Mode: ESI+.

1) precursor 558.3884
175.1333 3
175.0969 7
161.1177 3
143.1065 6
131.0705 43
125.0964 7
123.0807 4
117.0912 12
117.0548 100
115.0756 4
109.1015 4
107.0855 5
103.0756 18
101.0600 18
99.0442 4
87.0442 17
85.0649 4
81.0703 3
C26H56NO11+; most likely C26H52O11 as [M+NH4]+. No structure assigned. This scan alone may not settle the call. Retention 4.4 min.

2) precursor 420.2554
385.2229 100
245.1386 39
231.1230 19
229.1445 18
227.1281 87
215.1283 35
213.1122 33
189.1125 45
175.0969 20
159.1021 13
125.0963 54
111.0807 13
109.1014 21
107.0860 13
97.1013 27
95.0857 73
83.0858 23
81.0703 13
By mass alone: 125.0963 C8H13O+, 109.1014 C8H13+, 97.1013 C7H13+, 95.0857 C7H11+, 83.0858 C6H11+. Retention 4.4 min.

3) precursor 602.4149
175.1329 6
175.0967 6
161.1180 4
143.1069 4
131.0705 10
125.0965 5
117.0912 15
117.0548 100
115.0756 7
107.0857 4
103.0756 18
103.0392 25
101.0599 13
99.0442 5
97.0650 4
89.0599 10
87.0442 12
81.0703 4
C28H60NO12+; most likely C28H56O12 as [M+NH4]+. No structure assigned. This scan alone may not settle the call. Retention 4.5 min.

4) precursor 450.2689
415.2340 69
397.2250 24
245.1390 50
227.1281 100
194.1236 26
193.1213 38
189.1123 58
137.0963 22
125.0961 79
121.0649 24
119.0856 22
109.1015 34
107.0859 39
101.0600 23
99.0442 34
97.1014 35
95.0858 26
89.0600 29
Assigned ions: 415.2340 C21H35O8+, 245.1390 C12H21O5+, 227.1281 C12H19O4+, 189.1123 C9H17O4+, 125.0961 C8H13O+, 107.0859 C8H11+. Ion formula probably C21H40NO9+. Retention 4.4 min.

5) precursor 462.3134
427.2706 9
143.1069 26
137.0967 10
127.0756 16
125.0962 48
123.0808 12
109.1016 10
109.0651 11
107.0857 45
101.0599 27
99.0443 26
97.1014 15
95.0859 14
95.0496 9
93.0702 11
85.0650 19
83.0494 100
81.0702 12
By mass alone: 125.0962 C8H13O+, 107.0857 C8H11+, 101.0599 C5H9O2+, 99.0443 C5H7O2+, 83.0494 C5H7O+. Ranked ion formulas (unconfirmed): C27H45NO3P+ (score 0.13, explains 96%). Retention 4.4 min.

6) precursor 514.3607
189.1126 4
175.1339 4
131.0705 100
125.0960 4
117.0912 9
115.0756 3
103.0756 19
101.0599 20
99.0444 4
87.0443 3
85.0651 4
Assigned ions: 131.0705 C6H11O3+, 101.0599 C5H9O2+. C24H52NO10+; most likely C24H48O10 as [M+NH4]+. No structure assigned. Retention 4.4 min.

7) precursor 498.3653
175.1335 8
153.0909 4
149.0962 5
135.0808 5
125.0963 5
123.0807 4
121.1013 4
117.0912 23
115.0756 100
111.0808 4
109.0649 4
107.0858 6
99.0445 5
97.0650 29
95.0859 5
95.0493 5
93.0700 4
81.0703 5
C24H52NO9+; most likely C24H48O9 as [M+NH4]+. No structure assigned. This scan alone may not settle the call. Retention 4.5 min.

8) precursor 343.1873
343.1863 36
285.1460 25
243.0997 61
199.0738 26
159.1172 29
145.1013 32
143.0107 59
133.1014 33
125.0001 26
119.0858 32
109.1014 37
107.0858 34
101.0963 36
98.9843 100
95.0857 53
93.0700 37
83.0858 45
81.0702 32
Ion formula probably C19H28NaO4+. Another ion of the same compound would help confirm this. Retention 4.5 min.

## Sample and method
Study organism: Homo sapiens
Instrument: Q Exactive
Extract: ethanol
Material: surface swab
Setting: house
Dataset: Homechem LCMS data
